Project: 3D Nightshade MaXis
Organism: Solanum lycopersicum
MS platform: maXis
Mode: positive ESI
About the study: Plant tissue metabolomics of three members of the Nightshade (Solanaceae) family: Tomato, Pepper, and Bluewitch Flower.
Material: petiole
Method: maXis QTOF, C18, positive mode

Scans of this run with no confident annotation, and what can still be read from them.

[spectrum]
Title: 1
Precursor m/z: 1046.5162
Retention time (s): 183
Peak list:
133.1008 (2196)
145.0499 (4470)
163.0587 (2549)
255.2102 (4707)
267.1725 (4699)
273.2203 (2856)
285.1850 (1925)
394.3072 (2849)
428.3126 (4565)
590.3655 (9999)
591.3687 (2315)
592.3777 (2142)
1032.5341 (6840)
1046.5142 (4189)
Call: C50H80NO22+; most likely C50H79NO22 as [M+H]+. No structure assigned. Likely class: Steroids and steroid derivatives. Confidence 0.71.
Peaks: 133.1008 C10H13+; 145.0499 C6H9O4+; 255.2102 C19H27+; 267.1725 C19H23O+; 273.2203 C19H29O+; 285.1850 C19H25O2+; 394.3072 C24H42O4+•; 1046.5142 C50H80NO22+ (precursor)

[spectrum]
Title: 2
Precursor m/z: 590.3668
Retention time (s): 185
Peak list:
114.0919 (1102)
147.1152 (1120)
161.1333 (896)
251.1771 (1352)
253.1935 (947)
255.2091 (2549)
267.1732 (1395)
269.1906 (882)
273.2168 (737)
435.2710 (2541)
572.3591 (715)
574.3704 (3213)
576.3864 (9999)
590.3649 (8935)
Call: Low-mass fragments fit 161.1333 C12H17+, 114.0919 C6H12NO+. No confident formula. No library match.

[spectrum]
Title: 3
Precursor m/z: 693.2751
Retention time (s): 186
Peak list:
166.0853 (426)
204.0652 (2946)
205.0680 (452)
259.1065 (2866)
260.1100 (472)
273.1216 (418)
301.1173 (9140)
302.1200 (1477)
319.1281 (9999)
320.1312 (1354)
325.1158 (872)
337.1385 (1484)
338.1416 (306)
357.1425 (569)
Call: Best ion formula, uncertain: C35H41N4O11+. Likely class: Tetrapyrroles and derivatives. Confidence 0.74.
Peaks: 166.0853 C9H12NO2+; 204.0652 C11H10NO3+; 259.1065 C14H15N2O3+; 273.1216 C15H17N2O3+; 301.1173 C16H17N2O4+; 319.1281 C16H19N2O5+; 337.1385 C16H21N2O6+

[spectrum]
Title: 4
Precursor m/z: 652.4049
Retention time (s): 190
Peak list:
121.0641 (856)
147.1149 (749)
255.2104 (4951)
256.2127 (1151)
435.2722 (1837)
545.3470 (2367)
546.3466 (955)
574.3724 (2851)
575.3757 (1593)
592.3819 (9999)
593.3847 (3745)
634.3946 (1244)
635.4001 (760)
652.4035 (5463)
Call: C35H58NO10+; most likely C35H57NO10 as [M+H]+. No structure assigned. Confidence 0.86.
Chance of each structure for C35H57NO10 [M+H]+: CC(=O)OC1CC(CO)CNC12OC1CC3C4CCC5CC(OC6OC(CO)C(O)C(O)C6O)CCC5(C)C4CCC3(C)C1C2C (in silico) 0.21; something else 0.79
Peaks: 121.0641 C8H9O+; 255.2104 C19H27+; 435.2722 C25H39O6+; 545.3470 C32H49O7+; 574.3724 C33H52NO7+ (loss of C2H6O3); 575.3757 C30H55O10+ (loss of C5H3N); 592.3819 C33H54NO8+ (loss of C2H4O2); 634.3946 C35H56NO9+ (loss of H2O); 652.4035 C35H58NO10+ (precursor)

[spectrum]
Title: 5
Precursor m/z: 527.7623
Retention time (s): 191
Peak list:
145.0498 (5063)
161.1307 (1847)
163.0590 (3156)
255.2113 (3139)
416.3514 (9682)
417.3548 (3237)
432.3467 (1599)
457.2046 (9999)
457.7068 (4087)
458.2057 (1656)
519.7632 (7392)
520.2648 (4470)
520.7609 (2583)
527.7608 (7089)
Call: No confident formula. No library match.

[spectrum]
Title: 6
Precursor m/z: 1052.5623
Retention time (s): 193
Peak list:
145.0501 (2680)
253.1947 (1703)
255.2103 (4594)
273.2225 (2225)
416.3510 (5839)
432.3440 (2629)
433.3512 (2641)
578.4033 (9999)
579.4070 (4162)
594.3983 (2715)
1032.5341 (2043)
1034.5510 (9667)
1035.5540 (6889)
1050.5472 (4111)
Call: Composition C50H86NO22+; not identified further. Likely class: Steroids and steroid derivatives. Confidence 0.99.
Peaks: 145.0501 C6H9O4+; 253.1947 C19H25+; 255.2103 C19H27+; 273.2225 C19H29O+; 416.3510 C27H46NO2+; 433.3512 C24H49O6+; 594.3983 C33H56NO8+; 1034.5510 C50H84NO21+ (loss of H2O); 1035.5540 C50H85NO21+•

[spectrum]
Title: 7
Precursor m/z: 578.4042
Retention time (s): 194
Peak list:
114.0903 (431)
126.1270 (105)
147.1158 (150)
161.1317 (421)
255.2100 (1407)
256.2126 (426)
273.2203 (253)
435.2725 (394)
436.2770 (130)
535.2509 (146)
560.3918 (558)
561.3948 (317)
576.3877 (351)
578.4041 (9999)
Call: [M+H]+ of C33H55NO7; a weak lead is CC1CCC2(NC1)OC1CC3C4CCC5CC(OC6OC(CO)C(O)C(O)C6O)CCC5(C)C4CCC3(C)C1C2C or something close to it. Confidence 0.70.
Chance of each structure for C33H55NO7 [M+H]+: CC1CCC2(NC1)OC1CC3C4CCC5CC(OC6OC(CO)C(O)C(O)C6O)CCC5(C)C4CCC3(C)C1C2C 0.70; something else 0.30
Peaks: 114.0903 C6H12NO+; 126.1270 C8H16N+; 147.1158 C11H15+; 161.1317 C12H17+; 255.2100 C19H27+; 273.2203 C19H29O+; 435.2725 C25H39O6+; 560.3918 C33H54NO6+ (loss of H2O); 578.4041 C33H56NO7+ (precursor)

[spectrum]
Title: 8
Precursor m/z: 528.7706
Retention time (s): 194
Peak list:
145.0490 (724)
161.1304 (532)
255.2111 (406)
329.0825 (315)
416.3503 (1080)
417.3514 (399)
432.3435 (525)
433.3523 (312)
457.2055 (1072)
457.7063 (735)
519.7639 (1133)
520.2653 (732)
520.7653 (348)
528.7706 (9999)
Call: No confident formula. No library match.

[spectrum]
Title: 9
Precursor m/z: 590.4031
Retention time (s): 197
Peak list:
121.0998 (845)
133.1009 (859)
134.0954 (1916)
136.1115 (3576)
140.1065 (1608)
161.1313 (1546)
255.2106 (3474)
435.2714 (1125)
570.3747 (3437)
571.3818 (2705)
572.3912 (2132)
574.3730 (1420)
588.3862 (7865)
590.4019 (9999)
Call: Losses from the precursor: H2O to 572.3912. Low-mass fragments fit 136.1115 C9H14N+, 133.1009 C10H13+. Ranked ion formulas (unconfirmed): C32H57NNaO7+ (93% of fragment height). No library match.

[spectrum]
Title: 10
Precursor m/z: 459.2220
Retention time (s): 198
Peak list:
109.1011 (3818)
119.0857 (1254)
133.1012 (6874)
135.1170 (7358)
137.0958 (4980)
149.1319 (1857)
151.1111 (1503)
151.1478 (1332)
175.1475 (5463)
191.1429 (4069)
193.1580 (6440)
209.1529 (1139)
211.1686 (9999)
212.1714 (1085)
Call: [M+H]+ of C22H34O10; a weak lead is CC1=CC(=O)CC(C)(C)C1CCC(C)OC1OC(COC(=O)CC(=O)O)C(O)C(O)C1O or something close to it. Likely class: Fatty Acyls. Confidence 0.66.
Chance of each structure for C22H34O10 [M+H]+: CC1=CC(=O)CC(C)(C)C1CCC(C)OC1OC(COC(=O)CC(=O)O)C(O)C(O)C1O 0.66; something else 0.34
Peaks: 109.1011 C8H13+; 119.0857 C9H11+; 133.1012 C10H13+; 135.1170 C10H15+; 137.0958 C9H13O+; 149.1319 C11H17+; 151.1111 C10H15O+; 151.1478 C11H19+; 175.1475 C13H19+; 191.1429 C13H19O+; 193.1580 C13H21O+; 209.1529 C13H21O2+; 211.1686 C13H23O2+

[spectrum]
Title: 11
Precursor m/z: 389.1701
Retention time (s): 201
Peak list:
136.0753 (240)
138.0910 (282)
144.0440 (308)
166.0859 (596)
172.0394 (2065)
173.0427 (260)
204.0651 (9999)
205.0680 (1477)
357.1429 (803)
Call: C20H25N2O6+; most likely C20H24N2O6 as [M+H]+. No structure assigned. Confidence 0.73.
Peaks: 166.0859 C9H12NO2+; 172.0394 C10H6NO2+; 204.0651 C11H10NO3+; 357.1429 C19H21N2O5+ (loss of CH4O)

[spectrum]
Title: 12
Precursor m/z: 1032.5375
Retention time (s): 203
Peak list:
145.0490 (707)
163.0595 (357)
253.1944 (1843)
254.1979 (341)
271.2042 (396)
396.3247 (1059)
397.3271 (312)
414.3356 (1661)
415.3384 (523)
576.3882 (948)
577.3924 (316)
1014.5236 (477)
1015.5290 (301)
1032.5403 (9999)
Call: Likely Dehydrotomatine, CC1CCC2(NC1)OC1CC3C4CC=C5CC(OC6OC(CO)C(OC7OC(CO)C(O)C(OC8OCC(O)C(O)C8O)C7OC7OC(CO)C(O)C(O)C7O)C(O)C6O)CCC5(C)C4CCC3(C)C1C2C or a close isomer (C50H81NO21, [M+H]+). Confidence 0.76.
Chance of each structure for C50H81NO21 [M+H]+: Dehydrotomatine, CC1CCC2(NC1)OC1CC3C4CC=C5CC(OC6OC(CO)C(OC7OC(CO)C(O)C(OC8OCC(O)C(O)C8O)C7OC7OC(CO)C(O)C(O)C7O)C(O)C6O)CCC5(C)C4CCC3(C)C1C2C 0.44; something else 0.56
Peaks: 145.0490 C6H9O4+; 163.0595 C6H11O5+; 253.1944 C19H25+; 271.2042 C19H27O+; 396.3247 C27H42NO+; 414.3356 C27H44NO2+; 576.3882 C33H54NO7+; 1014.5236 C50H80NO20+ (loss of H2O); 1015.5290 C50H81NO20+•; 1032.5403 C50H82NO21+ (precursor)

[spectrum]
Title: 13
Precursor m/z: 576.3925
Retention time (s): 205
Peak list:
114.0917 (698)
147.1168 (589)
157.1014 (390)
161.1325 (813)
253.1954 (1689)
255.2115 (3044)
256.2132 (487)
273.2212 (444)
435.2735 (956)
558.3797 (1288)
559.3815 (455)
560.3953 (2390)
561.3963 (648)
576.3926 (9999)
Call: [M+H]+ of C33H53NO7; a weak lead is 3beta-{O-glucopyranosyloxy}-22alphaN-spirosol-5-ene, CC1CCC2(NC1)OC1CC3C4CC=C5CC(OC6OC(CO)C(O)C(O)C6O)CCC5(C)C4CCC3(C)C1C2C or something close to it. Likely class: Steroids and steroid derivatives. Confidence 0.58.
Chance of each structure for C33H53NO7 [M+H]+: 3beta-{O-glucopyranosyloxy}-22alphaN-spirosol-5-ene, CC1CCC2(NC1)OC1CC3C4CC=C5CC(OC6OC(CO)C(O)C(O)C6O)CCC5(C)C4CCC3(C)C1C2C 0.58; CC1CC(O)C2C(C)C3C(CC4C5CC=C6CC(OC7OC(CO)C(O)C(O)C7O)CCC6(C)C5CCC43C)N2C1 0.04; something else 0.38
Peaks: 114.0917 C6H12NO+; 147.1168 C11H15+; 157.1014 C12H13+; 161.1325 C12H17+; 253.1954 C19H25+; 255.2115 C19H27+; 273.2212 C19H29O+; 435.2735 C25H39O6+; 558.3797 C33H52NO6+ (loss of H2O); 576.3926 C33H54NO7+ (precursor)

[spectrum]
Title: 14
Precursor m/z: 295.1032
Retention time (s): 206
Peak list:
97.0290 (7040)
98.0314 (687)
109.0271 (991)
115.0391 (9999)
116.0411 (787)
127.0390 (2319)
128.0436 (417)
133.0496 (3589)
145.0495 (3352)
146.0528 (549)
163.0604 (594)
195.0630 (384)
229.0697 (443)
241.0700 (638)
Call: C11H19O9+; most likely C11H18O9 as [M+H]+. No structure assigned. Confidence 0.82.
Chance of each structure for C11H20O10 [M+H-H2O]+: Vicianose, OC1COC(OCC2OC(O)C(O)C(O)C2O)C(O)C1O 0.12; something else 0.88
Peaks: 97.0290 C5H5O2+; 115.0391 C5H7O3+; 127.0390 C6H7O3+; 133.0496 C5H9O4+; 145.0495 C6H9O4+; 163.0604 C6H11O5+; 229.0697 C10H13O6+ (loss of CH6O3); 241.0700 C11H13O6+ (loss of 3 H2O)

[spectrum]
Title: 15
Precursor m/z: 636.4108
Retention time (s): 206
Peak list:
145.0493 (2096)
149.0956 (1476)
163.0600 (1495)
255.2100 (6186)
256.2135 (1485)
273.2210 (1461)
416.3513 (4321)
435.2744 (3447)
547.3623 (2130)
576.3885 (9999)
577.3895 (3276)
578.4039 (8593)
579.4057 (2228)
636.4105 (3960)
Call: C35H58NO9+; most likely C35H57NO9 as [M+H]+. No structure assigned. Likely class: Steroids and steroid derivatives. Confidence 0.90.
Chance of each structure for C35H57NO9 [M+H]+: CC(=O)OC1CC(C)CNC12OC1CC3C4CCC5CC(OC6OC(CO)C(O)C(O)C6O)CCC5(C)C4CCC3(C)C1C2C (in silico) 0.19; something else 0.81
Peaks: 145.0493 C6H9O4+; 149.0956 C10H13O+; 163.0600 C6H11O5+; 255.2100 C19H27+; 273.2210 C19H29O+; 416.3513 C27H46NO2+; 435.2744 C25H39O6+; 547.3623 C32H51O7+ (loss of C3H7NO2); 576.3885 C33H54NO7+ (loss of C2H4O2); 578.4039 C33H56NO7+ (loss of C2H2O2); 636.4105 C35H58NO9+ (precursor)

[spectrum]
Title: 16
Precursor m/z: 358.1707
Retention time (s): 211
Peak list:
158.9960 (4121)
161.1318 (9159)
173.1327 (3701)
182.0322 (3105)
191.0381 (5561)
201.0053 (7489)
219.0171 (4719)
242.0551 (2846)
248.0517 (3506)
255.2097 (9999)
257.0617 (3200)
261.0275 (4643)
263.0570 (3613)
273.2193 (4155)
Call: Low-mass fragments fit 173.1327 C13H17+, 161.1318 C12H17+. No confident formula. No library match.

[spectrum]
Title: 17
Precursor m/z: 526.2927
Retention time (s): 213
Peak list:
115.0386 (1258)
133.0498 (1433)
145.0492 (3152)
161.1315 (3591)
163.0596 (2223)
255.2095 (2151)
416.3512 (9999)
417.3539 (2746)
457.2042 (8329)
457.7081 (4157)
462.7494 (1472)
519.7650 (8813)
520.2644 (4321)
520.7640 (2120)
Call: Low-mass fragments fit 115.0386 C5H7O3+. No confident formula. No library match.

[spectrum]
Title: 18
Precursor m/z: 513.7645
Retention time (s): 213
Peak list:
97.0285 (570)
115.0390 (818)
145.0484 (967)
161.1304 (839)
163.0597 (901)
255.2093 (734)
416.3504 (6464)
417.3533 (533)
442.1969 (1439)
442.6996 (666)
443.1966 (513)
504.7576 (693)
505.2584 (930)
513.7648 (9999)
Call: Low-mass fragments fit 115.0390 C5H7O3+. No confident formula. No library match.

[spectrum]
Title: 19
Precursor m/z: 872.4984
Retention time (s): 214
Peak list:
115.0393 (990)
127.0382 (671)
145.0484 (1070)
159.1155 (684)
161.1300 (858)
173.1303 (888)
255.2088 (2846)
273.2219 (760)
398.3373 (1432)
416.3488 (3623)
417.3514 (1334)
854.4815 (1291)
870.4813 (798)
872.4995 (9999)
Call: C44H74NO16+; most likely C44H73NO16 as [M+H]+. No structure assigned. Likely class: Steroids and steroid derivatives. Confidence 0.95.
Chance of each structure for C44H73NO16 [M+H]+: CC1CCC2(NC1)OC1CC3C4CCC5CC(OC6OC(CO)C(OC7OC(CO)C(O)C(O)C7OC7OCC(O)C(O)C7O)C(O)C6O)CCC5(C)C4CCC3(C)C1C2C 0.07; CC1CCC2(NC1)OC1CC3C4CCC5CC(OC6OC(CO)C(O)C(OC7OCC(O)C(O)C7O)C6OC6OC(CO)C(O)C(O)C6O)CCC5(C)C4CCC3(C)C1C2C (in silico) 0.03; something else 0.90
Peaks: 115.0393 C5H7O3+; 127.0382 C6H7O3+; 145.0484 C6H9O4+; 255.2088 C19H27+; 273.2219 C19H29O+; 872.4995 C44H74NO16+ (precursor)

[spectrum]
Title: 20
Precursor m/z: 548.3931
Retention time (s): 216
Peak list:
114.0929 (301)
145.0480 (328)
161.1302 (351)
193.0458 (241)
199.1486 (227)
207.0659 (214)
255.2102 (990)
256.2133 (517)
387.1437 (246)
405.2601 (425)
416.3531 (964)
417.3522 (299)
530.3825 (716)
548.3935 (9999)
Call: C32H54NO6+; most likely C32H53NO6 as [M+H]+. No structure assigned. Likely class: Steroids and steroid derivatives. This scan alone may not settle the call. Confidence 0.86.
Chance of each structure for C32H53NO6 [M+H]+: CC1CCC2(NC1)OC1CC3C4CCC5CC(OC6OCC(O)C(O)C6O)CCC5(C)C4CCC3(C)C1C2C (in silico) 0.15; something else 0.85
Peaks: 199.1486 C15H19+; 207.0659 C11H11O4+; 255.2102 C19H27+; 416.3531 C27H46NO2+; 417.3522 C31H45+; 530.3825 C32H52NO5+ (loss of H2O); 548.3935 C32H54NO6+ (precursor)

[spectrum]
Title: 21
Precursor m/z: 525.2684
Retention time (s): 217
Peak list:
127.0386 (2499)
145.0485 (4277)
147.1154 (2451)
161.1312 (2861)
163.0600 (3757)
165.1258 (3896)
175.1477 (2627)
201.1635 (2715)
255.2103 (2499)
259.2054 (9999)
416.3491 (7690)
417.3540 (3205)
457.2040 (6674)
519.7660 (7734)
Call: Losses from the precursor: C5H8 to 457.2040, C12H20O10 to 201.1635. No confident formula. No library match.

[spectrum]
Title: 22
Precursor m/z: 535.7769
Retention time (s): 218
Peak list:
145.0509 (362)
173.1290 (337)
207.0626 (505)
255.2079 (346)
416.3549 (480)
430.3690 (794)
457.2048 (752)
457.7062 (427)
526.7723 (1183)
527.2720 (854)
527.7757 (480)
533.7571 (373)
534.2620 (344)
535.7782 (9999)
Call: No confident formula. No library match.

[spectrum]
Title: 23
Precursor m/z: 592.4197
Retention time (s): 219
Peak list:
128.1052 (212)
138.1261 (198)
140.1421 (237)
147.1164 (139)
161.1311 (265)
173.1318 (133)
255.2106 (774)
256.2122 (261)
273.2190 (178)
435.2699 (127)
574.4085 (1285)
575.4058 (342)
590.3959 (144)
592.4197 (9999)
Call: C34H58NO7+; most likely C34H57NO7 as [M+H]+. No structure assigned. This scan alone may not settle the call. Confidence 0.80.
Chance of each structure for C34H57NO7 [M+H]+: CC1CCC2(OC3CC4C5CCC6CC(OC7OC(CO)C(O)C(O)C7O)CCC6(C)C5CCC4(C)C3C2C)N(C)C1 (in silico) 0.13; CC1CCC(C(C)C2CCC3C4CC(=O)C5CC(OC6C(O)C(O)OC(CO)C6O)CCC5(C)C4CCC23C)N(C)C1 0.04; something else 0.83
Peaks: 140.1421 C9H18N+; 147.1164 C11H15+; 173.1318 C13H17+; 255.2106 C19H27+; 574.4085 C34H56NO6+ (loss of H2O); 592.4197 C34H58NO7+ (precursor)

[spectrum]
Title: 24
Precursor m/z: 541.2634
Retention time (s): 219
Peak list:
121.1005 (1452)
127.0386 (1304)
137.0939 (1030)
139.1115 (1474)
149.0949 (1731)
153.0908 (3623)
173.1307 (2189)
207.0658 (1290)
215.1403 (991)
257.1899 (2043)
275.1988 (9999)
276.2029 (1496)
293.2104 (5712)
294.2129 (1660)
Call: C27H41O11+; most likely C27H40O11 as [M+H]+. No structure assigned. Confidence 0.75.
Peaks: 121.1005 C9H13+; 127.0386 C6H7O3+; 139.1115 C9H15O+; 149.0949 C10H13O+; 153.0908 C9H13O2+; 207.0658 C11H11O4+; 257.1899 C18H25O+; 275.1988 C18H27O2+; 293.2104 C18H29O3+

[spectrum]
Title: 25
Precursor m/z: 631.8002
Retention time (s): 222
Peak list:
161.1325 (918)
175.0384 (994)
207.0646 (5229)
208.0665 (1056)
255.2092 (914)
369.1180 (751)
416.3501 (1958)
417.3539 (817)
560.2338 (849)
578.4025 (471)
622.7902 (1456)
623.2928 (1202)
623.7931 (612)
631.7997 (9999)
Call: Low-mass fragments fit 161.1325 C12H17+. No confident formula. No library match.

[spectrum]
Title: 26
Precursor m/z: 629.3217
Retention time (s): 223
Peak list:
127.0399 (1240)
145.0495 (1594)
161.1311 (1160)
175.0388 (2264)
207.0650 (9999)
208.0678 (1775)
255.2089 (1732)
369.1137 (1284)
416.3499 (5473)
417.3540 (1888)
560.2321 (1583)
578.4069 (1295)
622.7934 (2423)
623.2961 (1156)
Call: No confident formula. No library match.

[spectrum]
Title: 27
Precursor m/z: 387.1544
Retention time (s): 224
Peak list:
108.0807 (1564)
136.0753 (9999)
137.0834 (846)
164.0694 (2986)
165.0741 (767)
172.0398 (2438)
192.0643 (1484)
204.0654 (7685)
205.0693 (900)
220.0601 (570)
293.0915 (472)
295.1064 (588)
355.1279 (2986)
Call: Losses from the precursor: CH4O to 355.1279. Ranked ion formulas (unconfirmed): C20H23N2O6+ (95% of fragment height). If right, neutral C20H22N2O6, [M+H]+. If C20H23N2O6+: assigned ions: 355.1279 C19H19N2O5+, 295.1064 C17H15N2O3+, 293.0915 C17H13N2O3+, 220.0601 C11H10NO4+, 204.0654 C11H10NO3+, 192.0643 C10H10NO3+, 172.0398 C10H6NO2+, 164.0694 C9H10NO2+, 136.0753 C8H10NO+, 108.0807 C7H10N+. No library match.

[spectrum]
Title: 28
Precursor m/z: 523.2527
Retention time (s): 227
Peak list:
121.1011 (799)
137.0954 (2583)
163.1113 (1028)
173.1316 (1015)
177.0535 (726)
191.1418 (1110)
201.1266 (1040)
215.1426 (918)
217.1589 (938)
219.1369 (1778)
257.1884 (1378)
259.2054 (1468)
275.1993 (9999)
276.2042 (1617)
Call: Best ion formula, uncertain: C27H39O10+. Confidence 0.65.
Chance of each structure for C27H38O10 [M+H]+: CC(C=CC1=C(C)C(=O)CCC1(C)C)=CC=CC(C)OC1OC(COC(=O)CC(=O)O)C(O)C(O)C1O (in silico) 0.12; something else 0.88
Peaks: 121.1011 C9H13+; 137.0954 C9H13O+; 163.1113 C11H15O+; 173.1316 C13H17+; 177.0535 C10H9O3+; 191.1418 C13H19O+; 201.1266 C14H17O+; 215.1426 C15H19O+; 217.1589 C15H21O+; 219.1369 C14H19O2+; 257.1884 C18H25O+; 259.2054 C18H27O+; 275.1993 C18H27O2+

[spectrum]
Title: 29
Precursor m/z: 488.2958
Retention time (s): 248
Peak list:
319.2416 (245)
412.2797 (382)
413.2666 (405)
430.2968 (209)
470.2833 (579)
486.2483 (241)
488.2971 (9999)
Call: Tentatively glycocholic acid, CC(CCC(=O)NCC(=O)O)C1CCC2C3C(O)CC4CC(O)CCC4(C)C3CC(O)C12C (C26H43NO6, [M+Na]+). Likely class: Steroids and steroid derivatives. Confidence 0.53.
Chance of each structure for C26H43NO6 [M+Na]+: glycocholic acid, CC(CCC(=O)NCC(=O)O)C1CCC2C3C(O)CC4CC(O)CCC4(C)C3CC(O)C12C 0.53; CC(CCC(=O)NCC(=O)O)C1CCC2C3CC(O)C4CC(O)CCC4(C)C3CC(O)C12C 0.04; something else 0.43
Peaks: 319.2416 C24H31+; 412.2797 C24H39NNaO3+ (loss of C2H4O3); 413.2666 C24H38NaO4+ (loss of C2H5NO2); 430.2968 C26H40NO4+ (loss of H3NaO2); 488.2971 C26H43NNaO6+ (precursor)
